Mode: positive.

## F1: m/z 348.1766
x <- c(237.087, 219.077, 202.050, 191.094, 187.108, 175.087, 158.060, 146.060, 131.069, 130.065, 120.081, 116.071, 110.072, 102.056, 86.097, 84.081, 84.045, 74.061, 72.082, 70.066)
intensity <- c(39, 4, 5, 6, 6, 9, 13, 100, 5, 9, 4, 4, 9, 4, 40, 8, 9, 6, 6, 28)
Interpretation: Ion formula probably C14H26N3O7+. This scan alone may not settle the call. Confidence 0.81. RT 7.0 min.
Chance of each structure for C14H25N3O7 [M+H]+: Thr-Asp-Ile, CCC(C)C(NC(=O)C(CC(=O)O)NC(=O)C(N)C(C)O)C(=O)O (0.07); Leu-Asp-Thr, CC(C)CC(N)C(=O)NC(CC(=O)O)C(=O)NC(C(=O)O)C(C)O (0.05); Thr-Asp-Leu, CC(C)CC(NC(=O)C(CC(=O)O)NC(=O)C(N)C(C)O)C(=O)O (0.05); Ser-Glu-Ile, CCC(C)C(NC(=O)C(CCC(=O)O)NC(=O)C(N)CO)C(=O)O (0.04); Ser-Glu-Leu, CC(C)CC(NC(=O)C(CCC(=O)O)NC(=O)C(N)CO)C(=O)O (0.03); not listed (0.76)

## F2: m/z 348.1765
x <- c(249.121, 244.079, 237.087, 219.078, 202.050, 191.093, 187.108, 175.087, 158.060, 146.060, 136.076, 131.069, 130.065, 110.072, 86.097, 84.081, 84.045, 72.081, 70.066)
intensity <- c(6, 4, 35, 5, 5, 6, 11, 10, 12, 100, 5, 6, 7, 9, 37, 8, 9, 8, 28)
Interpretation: Ion formula probably C14H26N3O7+. This scan alone may not settle the call. Confidence 0.81. RT 7.0 min.
Chance of each structure for C14H25N3O7 [M+H]+: Thr-Asp-Ile, CCC(C)C(NC(=O)C(CC(=O)O)NC(=O)C(N)C(C)O)C(=O)O (0.07); Leu-Asp-Thr, CC(C)CC(N)C(=O)NC(CC(=O)O)C(=O)NC(C(=O)O)C(C)O (0.05); Thr-Asp-Leu, CC(C)CC(NC(=O)C(CC(=O)O)NC(=O)C(N)C(C)O)C(=O)O (0.05); Ser-Glu-Ile, CCC(C)C(NC(=O)C(CCC(=O)O)NC(=O)C(N)CO)C(=O)O (0.04); Ser-Glu-Leu, CC(C)CC(NC(=O)C(CCC(=O)O)NC(=O)C(N)CO)C(=O)O (0.03); not listed (0.76)

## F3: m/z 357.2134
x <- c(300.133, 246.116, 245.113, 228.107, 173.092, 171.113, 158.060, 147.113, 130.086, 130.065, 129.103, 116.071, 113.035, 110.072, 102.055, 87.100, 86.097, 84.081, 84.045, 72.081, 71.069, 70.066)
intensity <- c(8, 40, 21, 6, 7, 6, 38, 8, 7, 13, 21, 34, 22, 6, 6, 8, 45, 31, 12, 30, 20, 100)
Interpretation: Peaks explained: 158.060 C10H8NO+, 116.071 C5H10NO2+, 86.097 C5H12N+, 70.066 C4H8N+. Ion formula probably C16H29N4O5+. Confidence 0.65. RT 7.0 min.

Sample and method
Source given for the study: Streptomyces
Mass spectrometer: Q Exactive
Study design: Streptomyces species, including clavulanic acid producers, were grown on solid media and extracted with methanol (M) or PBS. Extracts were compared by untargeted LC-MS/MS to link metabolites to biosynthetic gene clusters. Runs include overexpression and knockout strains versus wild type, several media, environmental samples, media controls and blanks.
Extract: methanol
Medium: SY
Genotype: wild type
Study: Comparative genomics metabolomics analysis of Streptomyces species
